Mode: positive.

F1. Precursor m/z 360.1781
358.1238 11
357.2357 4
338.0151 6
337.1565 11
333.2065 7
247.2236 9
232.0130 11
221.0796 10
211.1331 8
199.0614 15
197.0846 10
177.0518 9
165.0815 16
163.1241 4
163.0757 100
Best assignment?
Likely formula C20H25NO5 ([M+H]+, ion C20H26NO5+). This scan alone may not settle the call. Confidence 0.77. It comes off at 95 s.
Fragment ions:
- 163.0757 = C10H11O2+
- 199.0614 = C9H11O5+
- 211.1331 = C12H19O3+
- 221.0796 = C12H13O4+

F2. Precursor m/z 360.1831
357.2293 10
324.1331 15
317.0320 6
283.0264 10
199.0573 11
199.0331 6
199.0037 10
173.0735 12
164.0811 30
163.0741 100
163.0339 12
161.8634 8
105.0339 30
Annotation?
[M+NH4]+ of C20H22O5; a weak lead is Di(propylene glycol) dibenzoate, CC(COCC(C)OC(=O)c1ccccc1)OC(=O)c1ccccc1 or something close to it. This scan alone may not settle the call. Confidence 0.59. It comes off at 98 s.
Fragment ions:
- 105.0339 = C7H5O+
- 163.0741 = C10H11O2+
Possible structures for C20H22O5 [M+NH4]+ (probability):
- Di(propylene glycol) dibenzoate, CC(COCC(C)OC(=O)c1ccccc1)OC(=O)c1ccccc1, p=0.26
- 2-(2-benzoyloxypropoxy)propyl benzoate, CC(COC(=O)c1ccccc1)OCC(C)OC(=O)c1ccccc1, p=0.09
- 2-(1-benzoyloxypropan-2-yloxy)propyl benzoate, CC(COC(=O)c1ccccc1)OC(C)COC(=O)c1ccccc1, p=0.08
- 3-(3-benzoyloxypropoxy)propyl benzoate, O=C(OCCCOCCCOC(=O)c1ccccc1)c1ccccc1, p=0.06
- something else, p=0.51

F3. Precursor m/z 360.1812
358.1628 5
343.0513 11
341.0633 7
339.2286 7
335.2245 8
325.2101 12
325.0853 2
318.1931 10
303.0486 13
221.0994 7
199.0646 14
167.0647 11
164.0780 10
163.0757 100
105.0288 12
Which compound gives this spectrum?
Tentatively Di(propylene glycol) dibenzoate, CC(COCC(C)OC(=O)c1ccccc1)OC(=O)c1ccccc1 (C20H22O5, [M+NH4]+). This scan alone may not settle the call. Confidence 0.56. It comes off at 107 s.
Fragment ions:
- 163.0757 = C10H11O2+
Possible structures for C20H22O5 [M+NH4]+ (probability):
- Di(propylene glycol) dibenzoate, CC(COCC(C)OC(=O)c1ccccc1)OC(=O)c1ccccc1, p=0.56
- 3-(3-benzoyloxypropoxy)propyl benzoate, O=C(OCCCOCCCOC(=O)c1ccccc1)c1ccccc1, p=0.09
- 2-(2-benzoyloxypropoxy)propyl benzoate, CC(COC(=O)c1ccccc1)OCC(C)OC(=O)c1ccccc1, p=0.09
- something else, p=0.26

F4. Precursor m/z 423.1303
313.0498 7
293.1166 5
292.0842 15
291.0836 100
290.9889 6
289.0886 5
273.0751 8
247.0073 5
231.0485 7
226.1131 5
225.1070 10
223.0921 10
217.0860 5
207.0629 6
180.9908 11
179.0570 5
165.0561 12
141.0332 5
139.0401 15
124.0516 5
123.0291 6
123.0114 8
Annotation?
Ion formula probably C20H23O10+. Confidence 0.63. It comes off at 110 s.
Fragment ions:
- 123.0291 = C3H7O5+
- 139.0401 = C7H7O3+
- 165.0561 = C9H9O3+
- 179.0570 = C6H11O6+
- 217.0860 = C13H13O3+
- 231.0485 = C9H11O7+
- 247.0073 = C8H7O9+
- 273.0751 = C15H13O5+
- 289.0886 = C19H13O3+
- 291.0836 = C15H15O6+
- 293.1166 = C19H17O3+
Possible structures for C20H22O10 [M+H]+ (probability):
- Oc1ccc(C2Oc3cc(OC4OCC(O)C(O)C4O)cc(O)c3CC2O)cc1O, p=0.13
- OCC1OC(Oc2cc(O)c3c(c2)OC(c2ccc(O)c(O)c2)C(O)C3)C(O)C1O, p=0.03
- Oc1cc(OC2OCC(O)C(O)C2O)c2c(c1)OC(c1ccc(O)c(O)c1)C(O)C2, p=0.03
- something else, p=0.81

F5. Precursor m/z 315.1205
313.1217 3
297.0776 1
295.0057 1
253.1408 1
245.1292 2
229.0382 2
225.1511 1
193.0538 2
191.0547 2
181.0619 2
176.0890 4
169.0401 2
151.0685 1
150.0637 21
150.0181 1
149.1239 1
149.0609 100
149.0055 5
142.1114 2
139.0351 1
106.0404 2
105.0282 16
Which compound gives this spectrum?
Ion formula probably C16H20NaO5+. This scan alone may not settle the call. Confidence 0.72. It comes off at 119 s.
Fragment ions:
- 149.0609 = C9H9O2+
Possible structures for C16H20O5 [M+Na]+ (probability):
- 2-[2-(2-prop-2-ynoxyethoxy)ethoxy]ethyl benzoate, C#CCOCCOCCOCCOC(=O)c1ccccc1, p=0.19
- something else, p=0.81

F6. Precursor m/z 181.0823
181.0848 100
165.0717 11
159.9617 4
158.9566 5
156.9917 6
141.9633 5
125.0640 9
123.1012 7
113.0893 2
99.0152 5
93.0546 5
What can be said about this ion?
Ion formula probably C8H14NaO3+. This ion alone may not settle the call. It comes off at 101 s.

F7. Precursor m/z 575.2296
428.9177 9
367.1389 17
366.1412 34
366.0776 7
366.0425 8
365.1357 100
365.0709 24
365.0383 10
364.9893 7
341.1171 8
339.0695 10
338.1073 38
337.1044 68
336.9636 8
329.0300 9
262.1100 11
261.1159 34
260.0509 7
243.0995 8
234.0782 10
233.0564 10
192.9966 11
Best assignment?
Ion formula probably C31H36NaO9+. This scan alone may not settle the call. Confidence 0.71. It comes off at 98 s.
Fragment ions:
- 233.0564 = C14H10NaO2+

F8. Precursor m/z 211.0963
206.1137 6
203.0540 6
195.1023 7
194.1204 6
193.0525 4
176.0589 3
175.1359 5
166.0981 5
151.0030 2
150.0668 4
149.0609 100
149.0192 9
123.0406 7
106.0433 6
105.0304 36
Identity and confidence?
Likely 2-(2-Hydroxyethoxy)ethyl benzoate, O=C(OCCOCCO)c1ccccc1 (C11H14O4, [M+H]+). This scan alone may not settle the call. Confidence 0.77. It comes off at 110 s.
Fragment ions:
- 149.0609 = C9H9O2+ (*CCOC(=O)c1ccccc1)
Possible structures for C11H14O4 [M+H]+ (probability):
- 2-(2-Hydroxyethoxy)ethyl benzoate, O=C(OCCOCCO)c1ccccc1, p=0.77
- something else, p=0.23

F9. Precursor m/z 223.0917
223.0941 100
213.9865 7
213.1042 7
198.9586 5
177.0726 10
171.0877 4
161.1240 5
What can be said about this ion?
Ion formula probably C10H16NaO4+. This scan alone may not settle the call. It comes off at 122 s.

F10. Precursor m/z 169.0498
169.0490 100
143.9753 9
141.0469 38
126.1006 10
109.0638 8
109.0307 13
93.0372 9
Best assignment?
Ion formula C8H9O4+; adduct and structure open. This scan alone may not settle the call. It comes off at 115 s.

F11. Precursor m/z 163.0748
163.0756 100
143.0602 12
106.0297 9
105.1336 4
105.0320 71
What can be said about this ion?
Likely formula C10H10O2 ([M+H]+, ion C10H11O2+). Confidence 0.78. It comes off at 123 s.
Fragment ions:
- 105.0320 = C7H5O+ (C3H6O lost)
- 163.0756 = C10H11O2+ precursor
Possible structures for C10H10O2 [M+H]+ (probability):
- Allyl benzoate, C=CCOC(=O)c1ccccc1, p=0.25
- Benzoylacetone, CC(=O)CC(=O)c1ccccc1, p=0.11
- 1-(7-methoxycyclohepta-1,3,4,6-tetraen-1-yl)ethanone, COC1=CC=C=CC=C1C(C)=O, p=0.07
- something else, p=0.57

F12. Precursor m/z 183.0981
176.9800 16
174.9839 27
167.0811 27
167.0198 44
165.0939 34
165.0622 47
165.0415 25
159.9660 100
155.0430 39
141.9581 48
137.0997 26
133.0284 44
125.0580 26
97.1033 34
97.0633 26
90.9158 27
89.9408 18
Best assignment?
Reads as inorganic or metal-containing ion. This scan alone may not settle the call. Confidence 0.77. It comes off at 106 s.

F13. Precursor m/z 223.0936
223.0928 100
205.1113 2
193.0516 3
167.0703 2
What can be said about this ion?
Ion formula probably C10H16NaO4+. This scan alone may not settle the call. It comes off at 117 s.

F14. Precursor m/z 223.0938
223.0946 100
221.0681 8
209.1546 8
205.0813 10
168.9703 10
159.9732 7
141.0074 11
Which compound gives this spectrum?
Ion formula probably C12H15O4+. This scan alone may not settle the call. It comes off at 110 s.

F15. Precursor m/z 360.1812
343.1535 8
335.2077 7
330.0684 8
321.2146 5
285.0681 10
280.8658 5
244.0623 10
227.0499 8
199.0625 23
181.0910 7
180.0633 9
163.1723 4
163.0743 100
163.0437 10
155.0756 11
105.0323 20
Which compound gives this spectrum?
Ion formula probably C20H26NO5+. This scan alone may not settle the call. Confidence 0.87. It comes off at 102 s.
Fragment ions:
- 105.0323 = C7H5O+
- 163.0743 = C10H11O2+
- 244.0623 = C13H10NO4+
- 343.1535 = C20H23O5+ (NH3 lost)
Possible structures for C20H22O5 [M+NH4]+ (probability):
- Di(propylene glycol) dibenzoate, CC(COCC(C)OC(=O)c1ccccc1)OC(=O)c1ccccc1, p=0.24
- something else, p=0.76

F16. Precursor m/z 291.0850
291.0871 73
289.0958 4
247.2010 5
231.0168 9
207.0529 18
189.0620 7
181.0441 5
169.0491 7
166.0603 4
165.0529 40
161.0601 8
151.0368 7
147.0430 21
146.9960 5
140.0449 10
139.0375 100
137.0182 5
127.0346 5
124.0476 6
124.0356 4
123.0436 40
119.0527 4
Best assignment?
Likely formula C15H14O6 ([M+H]+, ion C15H15O6+). This scan alone may not settle the call. Confidence 0.79. It comes off at 119 s.
Fragment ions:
- 123.0436 = C7H7O2+
- 139.0375 = C7H7O3+
- 147.0430 = C9H7O2+
- 161.0601 = C10H9O2+
- 165.0529 = C9H9O3+
- 169.0491 = C8H9O4+
- 291.0871 = C15H15O6+ precursor
Possible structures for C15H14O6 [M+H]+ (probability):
- epicatechin, Oc1cc(O)c2c(c1)OC(c1ccc(O)c(O)c1)C(O)C2, p=0.23
- O=C1C=CC(C2Oc3cc(O)cc(O)c3CC2O)CC1=O, p=0.05
- something else, p=0.72

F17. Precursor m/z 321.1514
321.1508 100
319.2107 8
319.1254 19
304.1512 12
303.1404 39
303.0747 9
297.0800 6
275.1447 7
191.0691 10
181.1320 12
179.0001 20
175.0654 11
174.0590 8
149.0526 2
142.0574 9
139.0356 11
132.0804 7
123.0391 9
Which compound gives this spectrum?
Precursor loses H2O to 303.1404, CH2O2 to 275.1447. No formula scored well. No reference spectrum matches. It comes off at 118 s.

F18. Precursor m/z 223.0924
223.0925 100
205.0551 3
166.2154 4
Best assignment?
Ion formula probably C10H16NaO4+. This scan alone may not settle the call. It comes off at 116 s.

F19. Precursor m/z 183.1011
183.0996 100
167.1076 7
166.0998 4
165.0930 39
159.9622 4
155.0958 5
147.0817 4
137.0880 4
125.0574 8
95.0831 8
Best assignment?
Likely formula C10H14O3 ([M+H]+, ion C10H15O3+). Confidence 0.88. It comes off at 116 s.
Fragment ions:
- 147.0817 = C10H11O+ (2 H2O lost)
- 165.0930 = C10H13O2+ (H2O lost)
- 183.0996 = C10H15O3+ precursor
Possible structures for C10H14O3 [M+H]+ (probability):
- Isoamyl 2-furoate, CC(C)CCOC(=O)c1ccco1, p=0.23
- 5-butyl-3a,6a-dihydro-3H-furo[3,2-b]furan-2-one, CCCCC1=CC2OC(=O)CC2O1, p=0.05
- something else, p=0.72

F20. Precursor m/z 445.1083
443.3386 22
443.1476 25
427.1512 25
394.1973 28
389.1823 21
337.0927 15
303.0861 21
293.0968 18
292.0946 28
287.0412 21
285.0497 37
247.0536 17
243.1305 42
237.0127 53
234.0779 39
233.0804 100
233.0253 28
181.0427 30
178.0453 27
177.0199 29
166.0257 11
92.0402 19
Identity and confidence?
Ion formula C20H22NaO10+; adduct and structure open. This ion alone may not settle the call. It comes off at 118 s.

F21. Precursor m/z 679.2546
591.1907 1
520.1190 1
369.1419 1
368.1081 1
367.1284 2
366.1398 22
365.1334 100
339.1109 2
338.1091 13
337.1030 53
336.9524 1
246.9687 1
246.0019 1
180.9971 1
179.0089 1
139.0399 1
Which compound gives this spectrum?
Candidate ion formulas, none certain: C31H44NaO15+ (score 0.14, explains 97%). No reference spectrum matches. It comes off at 123 s.

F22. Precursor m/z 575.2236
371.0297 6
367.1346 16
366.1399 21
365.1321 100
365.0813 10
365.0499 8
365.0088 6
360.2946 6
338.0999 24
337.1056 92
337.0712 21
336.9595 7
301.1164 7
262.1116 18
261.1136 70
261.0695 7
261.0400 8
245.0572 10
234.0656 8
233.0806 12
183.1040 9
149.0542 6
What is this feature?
Likely formula C31H36O9 ([M+Na]+, ion C31H36NaO9+). This scan alone may not settle the call. Confidence 0.74. It comes off at 95 s.
Fragment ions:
- 261.1136 = C15H17O4+
- 365.0813 = C15H18NaO9+
- 365.1321 = C20H22NaO5+

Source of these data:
Organism or sample type: Homo sapiens
Instrument: maXis
Preparation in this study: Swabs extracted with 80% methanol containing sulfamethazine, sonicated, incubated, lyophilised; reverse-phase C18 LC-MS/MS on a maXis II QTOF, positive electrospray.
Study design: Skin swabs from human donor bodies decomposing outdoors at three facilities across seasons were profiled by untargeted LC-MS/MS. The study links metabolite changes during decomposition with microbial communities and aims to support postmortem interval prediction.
This injection: treatment: decomposition of donor body outdoors; material: skin swab; extract: 80% methanol; clinical group: deceased; method: reverse phase C18, positive ESI, maXis II
Study: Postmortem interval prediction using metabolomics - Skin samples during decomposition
